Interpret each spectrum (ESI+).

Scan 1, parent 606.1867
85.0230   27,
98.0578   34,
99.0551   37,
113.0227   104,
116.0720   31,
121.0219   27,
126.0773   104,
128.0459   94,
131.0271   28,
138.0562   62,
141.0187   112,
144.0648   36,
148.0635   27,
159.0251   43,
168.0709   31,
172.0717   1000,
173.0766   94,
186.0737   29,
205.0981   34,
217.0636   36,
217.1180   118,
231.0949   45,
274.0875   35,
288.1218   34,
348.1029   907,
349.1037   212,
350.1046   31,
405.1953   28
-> By mass alone: 141.0187 C6H5O4+, 113.0227 C5H5O3+. Observed at 32 s.

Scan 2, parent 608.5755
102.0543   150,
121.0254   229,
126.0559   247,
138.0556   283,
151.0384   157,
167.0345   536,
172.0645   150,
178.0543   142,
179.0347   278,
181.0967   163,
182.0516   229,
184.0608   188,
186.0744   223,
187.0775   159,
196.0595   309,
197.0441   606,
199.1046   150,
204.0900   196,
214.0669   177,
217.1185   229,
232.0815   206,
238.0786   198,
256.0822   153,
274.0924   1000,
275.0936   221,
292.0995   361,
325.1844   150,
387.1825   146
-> By mass alone: 102.0543 C4H8NO2+. Observed at 59 s.

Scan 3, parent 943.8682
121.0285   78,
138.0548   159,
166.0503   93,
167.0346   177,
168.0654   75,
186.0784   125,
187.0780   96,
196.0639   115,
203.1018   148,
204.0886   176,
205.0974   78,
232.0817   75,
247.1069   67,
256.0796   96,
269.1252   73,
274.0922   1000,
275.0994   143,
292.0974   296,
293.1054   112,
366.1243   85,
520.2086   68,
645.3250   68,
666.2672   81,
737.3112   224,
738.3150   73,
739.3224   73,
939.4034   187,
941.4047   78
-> By mass alone: 168.0654 C8H10NO3+, 138.0548 C7H8NO2+. Observed at 80 s.

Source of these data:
Organism: Mus musculus
MS platform: impact
Study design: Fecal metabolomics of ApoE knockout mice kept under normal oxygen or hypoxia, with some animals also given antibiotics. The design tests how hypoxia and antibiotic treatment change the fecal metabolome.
Genotype: ApoE knockout
Material: feces
Study: ApoE-Knockout Mice Hypoxia Antibiotics
Accession: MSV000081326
